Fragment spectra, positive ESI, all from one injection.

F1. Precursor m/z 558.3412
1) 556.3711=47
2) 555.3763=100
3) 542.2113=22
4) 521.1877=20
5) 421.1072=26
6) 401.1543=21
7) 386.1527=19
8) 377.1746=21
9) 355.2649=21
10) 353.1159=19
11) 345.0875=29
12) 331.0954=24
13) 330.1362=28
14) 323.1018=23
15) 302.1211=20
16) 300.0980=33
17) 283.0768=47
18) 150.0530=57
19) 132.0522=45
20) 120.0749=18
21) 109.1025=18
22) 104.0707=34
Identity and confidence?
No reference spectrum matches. No confident formula. Small ions: 104.0707 C4H10NO2+. Retention time: 821 s.

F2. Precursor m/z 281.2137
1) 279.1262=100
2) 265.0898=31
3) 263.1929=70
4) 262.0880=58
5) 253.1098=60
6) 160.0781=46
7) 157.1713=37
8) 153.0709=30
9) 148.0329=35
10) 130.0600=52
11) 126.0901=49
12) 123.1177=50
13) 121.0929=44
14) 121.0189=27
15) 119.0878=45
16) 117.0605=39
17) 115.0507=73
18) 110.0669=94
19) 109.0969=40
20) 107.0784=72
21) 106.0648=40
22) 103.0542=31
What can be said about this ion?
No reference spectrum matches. No confident formula. Small ions: 123.1177 C9H15+. Retention time: 822 s.

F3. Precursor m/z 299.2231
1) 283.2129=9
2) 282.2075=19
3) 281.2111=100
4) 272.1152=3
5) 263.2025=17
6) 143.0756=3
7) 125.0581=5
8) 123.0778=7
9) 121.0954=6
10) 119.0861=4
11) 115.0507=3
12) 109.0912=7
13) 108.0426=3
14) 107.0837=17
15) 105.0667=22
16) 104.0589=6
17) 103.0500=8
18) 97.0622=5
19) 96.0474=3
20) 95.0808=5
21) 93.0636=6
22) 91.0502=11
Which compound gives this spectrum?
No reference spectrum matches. Ranked ion formulas (unconfirmed): C17H31O4+ 0.85. The first would be C17H30O4 as [M+H]+. If C17H31O4+: peaks explained: 281.2111 C17H29O3+, 125.0581 C7H9O2+, 107.0837 C8H11+. Mass differences fit H2O to 281.2111. Retention time: 823 s.

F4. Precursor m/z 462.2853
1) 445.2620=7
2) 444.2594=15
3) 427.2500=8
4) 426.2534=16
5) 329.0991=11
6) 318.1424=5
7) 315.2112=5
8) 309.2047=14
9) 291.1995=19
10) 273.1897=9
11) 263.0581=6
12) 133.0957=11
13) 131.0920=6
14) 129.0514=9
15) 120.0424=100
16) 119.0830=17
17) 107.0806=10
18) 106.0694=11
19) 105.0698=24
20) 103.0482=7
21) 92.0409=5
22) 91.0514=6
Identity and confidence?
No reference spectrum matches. No confident formula. Small ions: 105.0698 C8H9+, 103.0482 C3H7N2O2+. Retention time: 825 s.

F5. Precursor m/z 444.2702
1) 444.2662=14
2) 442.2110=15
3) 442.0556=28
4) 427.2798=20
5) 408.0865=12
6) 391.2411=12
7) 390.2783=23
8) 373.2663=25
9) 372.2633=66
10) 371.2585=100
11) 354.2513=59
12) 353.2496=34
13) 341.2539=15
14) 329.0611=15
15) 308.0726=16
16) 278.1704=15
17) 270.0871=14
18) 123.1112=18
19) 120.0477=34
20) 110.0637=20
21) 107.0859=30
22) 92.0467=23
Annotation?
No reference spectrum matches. No confident formula. Small ions: 107.0859 C8H11+. Retention time: 826 s.

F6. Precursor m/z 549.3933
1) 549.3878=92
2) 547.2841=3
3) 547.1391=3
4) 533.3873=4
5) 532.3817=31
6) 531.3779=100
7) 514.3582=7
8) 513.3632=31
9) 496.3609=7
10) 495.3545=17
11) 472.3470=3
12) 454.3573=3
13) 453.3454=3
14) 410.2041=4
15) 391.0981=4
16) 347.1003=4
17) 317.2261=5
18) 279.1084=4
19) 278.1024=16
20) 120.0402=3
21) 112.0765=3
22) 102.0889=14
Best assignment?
Best ion formula, uncertain: C31H53N2O6+. (p = 0.68). Retention time: 828 s.
Fragment ions: 278.1024 C14H16NO5+ | 495.3545 C31H47N2O3+ loss of 3 H2O | 496.3609 C28H50NO6+ loss of C3H3N | 513.3632 C31H49N2O4+ loss of 2 H2O | 531.3779 C31H51N2O5+ loss of H2O | 549.3878 C31H53N2O6+ precursor

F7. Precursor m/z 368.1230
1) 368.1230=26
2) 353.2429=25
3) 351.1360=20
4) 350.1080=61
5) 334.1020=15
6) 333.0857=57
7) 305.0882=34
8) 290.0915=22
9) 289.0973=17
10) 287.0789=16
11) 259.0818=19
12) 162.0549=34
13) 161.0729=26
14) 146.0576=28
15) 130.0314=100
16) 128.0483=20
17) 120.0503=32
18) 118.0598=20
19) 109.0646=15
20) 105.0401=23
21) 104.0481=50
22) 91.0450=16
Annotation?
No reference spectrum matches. No confident formula. Mass differences fit H2O to 350.1080. Retention time: 829 s.

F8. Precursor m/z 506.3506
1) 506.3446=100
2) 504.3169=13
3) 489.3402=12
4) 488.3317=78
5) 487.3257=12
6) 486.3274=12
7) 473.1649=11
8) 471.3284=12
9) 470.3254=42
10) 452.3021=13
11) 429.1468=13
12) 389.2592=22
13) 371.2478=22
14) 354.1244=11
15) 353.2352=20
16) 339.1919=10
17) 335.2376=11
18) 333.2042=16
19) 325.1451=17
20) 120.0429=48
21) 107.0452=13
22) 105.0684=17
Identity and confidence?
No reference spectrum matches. No confident formula. Mass differences fit H2O to 488.3317, 2 H2O to 470.3254. Retention time: 830 s.

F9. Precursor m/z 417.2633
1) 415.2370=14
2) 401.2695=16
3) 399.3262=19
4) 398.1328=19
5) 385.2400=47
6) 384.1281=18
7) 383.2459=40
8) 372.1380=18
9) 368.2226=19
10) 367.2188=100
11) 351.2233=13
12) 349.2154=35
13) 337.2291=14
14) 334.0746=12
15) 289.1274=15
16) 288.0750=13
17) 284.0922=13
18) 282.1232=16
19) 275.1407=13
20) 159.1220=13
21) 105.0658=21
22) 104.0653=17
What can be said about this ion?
Best ion formula, uncertain: C23H38NaO5+. Some main peaks are unassigned, so the spectrum may be mixed. Retention time: 832 s.

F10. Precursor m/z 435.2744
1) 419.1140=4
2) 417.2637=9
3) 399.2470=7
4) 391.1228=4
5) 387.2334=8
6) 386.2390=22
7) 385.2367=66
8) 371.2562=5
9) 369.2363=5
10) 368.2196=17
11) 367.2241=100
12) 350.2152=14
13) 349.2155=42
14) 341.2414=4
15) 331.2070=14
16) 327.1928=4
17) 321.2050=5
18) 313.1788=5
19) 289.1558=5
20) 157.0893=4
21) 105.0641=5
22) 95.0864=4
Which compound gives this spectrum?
Best ion formula, uncertain: C25H39O6+. (p = 0.57). Retention time: 833 s.
Fragment ions: 95.0864 C7H11+ | 321.2050 C19H29O4+ | 349.2155 C24H29O2+ loss of CH10O4 | 367.2241 C24H31O3+ loss of CH8O3 | 371.2562 C24H35O3+ loss of CH2O2 + H2O | 385.2367 C24H33O4+ loss of CH6O2 | 399.2470 C25H35O4+ loss of 2 H2O | 417.2637 C25H37O5+ loss of H2O

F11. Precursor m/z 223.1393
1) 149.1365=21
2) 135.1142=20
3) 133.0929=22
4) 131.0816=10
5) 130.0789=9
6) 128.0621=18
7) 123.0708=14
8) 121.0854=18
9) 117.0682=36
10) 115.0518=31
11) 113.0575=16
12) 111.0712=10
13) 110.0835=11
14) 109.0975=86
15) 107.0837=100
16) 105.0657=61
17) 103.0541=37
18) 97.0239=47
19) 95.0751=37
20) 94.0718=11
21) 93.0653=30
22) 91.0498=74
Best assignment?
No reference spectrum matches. No confident formula. Mass differences fit C2H2O3 to 149.1365. Retention time: 838 s.

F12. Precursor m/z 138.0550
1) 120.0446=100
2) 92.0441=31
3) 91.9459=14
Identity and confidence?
Ion formula C7H8NO2+; adduct and structure open. (p = 0.92). Retention time: 839 s.
Fragment ions: 120.0446 C7H6NO+ loss of H2O

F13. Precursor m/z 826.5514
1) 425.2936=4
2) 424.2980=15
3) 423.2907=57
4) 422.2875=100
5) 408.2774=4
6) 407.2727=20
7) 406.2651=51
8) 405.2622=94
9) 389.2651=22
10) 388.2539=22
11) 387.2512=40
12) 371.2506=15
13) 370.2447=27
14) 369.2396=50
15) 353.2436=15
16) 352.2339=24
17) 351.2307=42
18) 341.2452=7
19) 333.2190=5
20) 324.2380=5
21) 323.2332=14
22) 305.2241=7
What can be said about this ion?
Tentatively 3a-7,12-diketo-cholanic-acid, CC(CCC(=O)O)C1CCC2C3C(=O)CC4CC(O)CCC4(C)C3CC(=O)C12C or a related isomer (C24H36O5, [2M+NH4]+). This ion alone may not settle the call. (p = 0.64). Retention time: 840 s.
Fragment ions: 305.2241 C23H29+ | 323.2332 C23H31O+ | 333.2190 C24H29O+ | 341.2452 C23H33O2+ | 351.2307 C24H31O2+ | 352.2339 C16H34NO7+ | 353.2436 C24H33O2+ | 369.2396 C24H33O3+ | 370.2447 C16H36NO8+ | 387.2512 C24H35O4+ | 389.2651 C24H37O4+ | 405.2622 C24H37O5+ | 422.2875 C24H40NO5+ | 424.2980 C31H38N+

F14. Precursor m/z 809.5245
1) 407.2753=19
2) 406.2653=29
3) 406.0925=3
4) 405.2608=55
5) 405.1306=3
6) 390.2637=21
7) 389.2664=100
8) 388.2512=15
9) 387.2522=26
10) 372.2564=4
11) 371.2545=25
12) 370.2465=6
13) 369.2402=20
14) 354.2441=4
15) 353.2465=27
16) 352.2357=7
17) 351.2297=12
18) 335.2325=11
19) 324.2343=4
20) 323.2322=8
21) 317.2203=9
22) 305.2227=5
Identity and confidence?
Best ion formula, uncertain: C48H73O10+. (p = 0.68). Retention time: 842 s.
Fragment ions: 305.2227 C23H29+ | 323.2322 C23H31O+ | 335.2325 C24H31O+ | 351.2297 C24H31O2+ | 353.2465 C24H33O2+ | 369.2402 C24H33O3+ | 371.2545 C24H35O3+ | 387.2522 C24H35O4+ | 389.2664 C24H37O4+ | 405.2608 C24H37O5+

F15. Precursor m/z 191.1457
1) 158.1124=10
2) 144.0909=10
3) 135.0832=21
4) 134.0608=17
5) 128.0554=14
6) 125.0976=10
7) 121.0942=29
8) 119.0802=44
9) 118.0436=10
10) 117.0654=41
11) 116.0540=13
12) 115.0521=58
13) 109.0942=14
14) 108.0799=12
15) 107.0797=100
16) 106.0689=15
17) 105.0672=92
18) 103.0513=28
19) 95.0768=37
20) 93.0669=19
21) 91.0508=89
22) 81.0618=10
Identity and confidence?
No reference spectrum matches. No confident formula. Retention time: 843 s.

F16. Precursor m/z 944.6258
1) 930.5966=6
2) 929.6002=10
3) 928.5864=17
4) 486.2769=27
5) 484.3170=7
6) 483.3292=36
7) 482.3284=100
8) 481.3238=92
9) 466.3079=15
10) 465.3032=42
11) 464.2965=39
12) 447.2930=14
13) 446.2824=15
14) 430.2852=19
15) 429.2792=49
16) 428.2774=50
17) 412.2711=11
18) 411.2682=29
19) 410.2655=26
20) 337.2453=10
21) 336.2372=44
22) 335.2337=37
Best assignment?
C52H86N3O12+; most likely C26H41NO6 as [2M+NH4]+. No structure assigned. This ion alone may not settle the call. (p = 0.86). Retention time: 850 s.
Fragment ions: 336.2372 C16H34NO6+ | 337.2453 C19H33N2O3+ | 447.2930 C23H43O8+ | 465.3032 C23H45O9+ | 928.5864 C51H82N3O12+ loss of CH4 | 930.5966 C51H84N3O12+ loss of CH2

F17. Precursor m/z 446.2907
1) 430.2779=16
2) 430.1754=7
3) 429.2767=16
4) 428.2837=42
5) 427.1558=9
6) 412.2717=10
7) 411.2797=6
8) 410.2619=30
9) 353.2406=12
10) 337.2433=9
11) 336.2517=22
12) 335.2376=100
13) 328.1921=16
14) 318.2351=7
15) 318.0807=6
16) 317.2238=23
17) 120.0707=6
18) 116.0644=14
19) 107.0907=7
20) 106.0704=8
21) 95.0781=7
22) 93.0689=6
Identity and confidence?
Best ion formula, uncertain: C26H40NO5+. (p = 0.61). Retention time: 850 s.
Fragment ions: 93.0689 C7H9+ | 317.2238 C24H29+ | 328.1921 C20H26NO3+ | 335.2376 C24H31O+ | 336.2517 C20H34NO3+
Chance of each structure: 7-oxo-glycodeoxycholate, CC(CCC(=O)NCC(=O)O)C1CCC2C3C(=O)CC4CC(O)CCC4(C)C3CC(O)C12C as [M+H-H2O]+, p=10% | CC(CCC(=O)NCC(=O)O)C1CCC2C3C(O)CC4=CC(=O)CCC4(C)C3CCC12C as [M+H]+, p=3% | other, p=87%

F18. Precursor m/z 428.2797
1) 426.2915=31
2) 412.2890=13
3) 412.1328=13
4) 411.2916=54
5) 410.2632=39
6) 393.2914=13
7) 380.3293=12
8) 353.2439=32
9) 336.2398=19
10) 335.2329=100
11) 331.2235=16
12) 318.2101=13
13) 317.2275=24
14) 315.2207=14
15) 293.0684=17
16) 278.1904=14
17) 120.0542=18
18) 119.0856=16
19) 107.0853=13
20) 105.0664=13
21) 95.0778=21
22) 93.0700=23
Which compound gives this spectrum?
Best ion formula, uncertain: C26H38NO4+. May be an in-source fragment. (p = 0.84). Retention time: 851 s.
Fragment ions: 93.0700 C7H9+ | 107.0853 C8H11+ | 119.0856 C9H11+ | 278.1904 C20H24N+ | 317.2275 C24H29+ | 331.2235 C21H31O3+ loss of C5H7NO | 335.2329 C24H31O+ loss of C2H7NO3 | 353.2439 C24H33O2+ loss of C2H5NO2 | 410.2632 C26H36NO3+ loss of H2O

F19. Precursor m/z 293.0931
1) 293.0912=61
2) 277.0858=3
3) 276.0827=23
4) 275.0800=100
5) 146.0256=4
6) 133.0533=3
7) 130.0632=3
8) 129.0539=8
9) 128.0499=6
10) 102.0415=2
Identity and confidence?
C17H13N2O3+; most likely C17H12N2O3 as [M+H]+. No structure assigned. (p = 0.73). Retention time: 852 s.
Fragment ions: 128.0499 C9H6N+ | 275.0800 C17H11N2O2+ loss of H2O | 293.0912 C17H13N2O3+ precursor

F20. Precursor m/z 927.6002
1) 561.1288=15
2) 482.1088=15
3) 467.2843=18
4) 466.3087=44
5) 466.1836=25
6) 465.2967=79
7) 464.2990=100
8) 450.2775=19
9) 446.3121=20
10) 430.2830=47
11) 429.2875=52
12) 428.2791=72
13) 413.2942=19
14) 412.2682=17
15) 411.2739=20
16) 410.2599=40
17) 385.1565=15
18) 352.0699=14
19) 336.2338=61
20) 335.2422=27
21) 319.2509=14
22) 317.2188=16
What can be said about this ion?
C52H83N2O12+; most likely C26H41NO6 as [2M+H]+. No structure assigned. This ion alone may not settle the call. (p = 0.78). Retention time: 852 s.
Fragment ions: 317.2188 C19H29N2O2+ | 335.2422 C17H35O6+ | 412.2682 C22H38NO6+ | 413.2942 C29H37N2+ | 450.2775 C32H36NO+ | 464.2990 C26H42NO6+ | 466.1836 C26H28NO7+ | 482.1088 C24H20NO10+

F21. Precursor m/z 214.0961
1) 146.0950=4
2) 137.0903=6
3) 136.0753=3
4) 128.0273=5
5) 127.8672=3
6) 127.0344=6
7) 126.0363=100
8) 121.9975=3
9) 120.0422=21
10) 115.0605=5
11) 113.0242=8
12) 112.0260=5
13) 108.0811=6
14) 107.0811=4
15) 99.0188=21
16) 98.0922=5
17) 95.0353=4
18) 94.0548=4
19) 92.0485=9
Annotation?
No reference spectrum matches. No confident formula. Small ions: 108.0811 C7H10N+. Retention time: 853 s.

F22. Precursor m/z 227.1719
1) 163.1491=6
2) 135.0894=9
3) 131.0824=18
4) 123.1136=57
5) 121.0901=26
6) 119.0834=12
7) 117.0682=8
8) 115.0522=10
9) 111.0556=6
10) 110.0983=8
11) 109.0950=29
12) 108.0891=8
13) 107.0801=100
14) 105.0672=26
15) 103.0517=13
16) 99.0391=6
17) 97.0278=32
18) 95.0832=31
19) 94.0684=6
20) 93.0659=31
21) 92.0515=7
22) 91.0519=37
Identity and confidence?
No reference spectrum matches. No confident formula. Retention time: 855 s.

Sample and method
Organism: Streptomyces
Acquired on: micrOTOF-Q II
Study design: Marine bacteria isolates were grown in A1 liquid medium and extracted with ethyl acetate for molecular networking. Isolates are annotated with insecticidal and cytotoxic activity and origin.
Material: bacterial culture extract
Medium: A1 liquid medium
Extract: ethyl acetate
Insecticidal activity class: A
Method: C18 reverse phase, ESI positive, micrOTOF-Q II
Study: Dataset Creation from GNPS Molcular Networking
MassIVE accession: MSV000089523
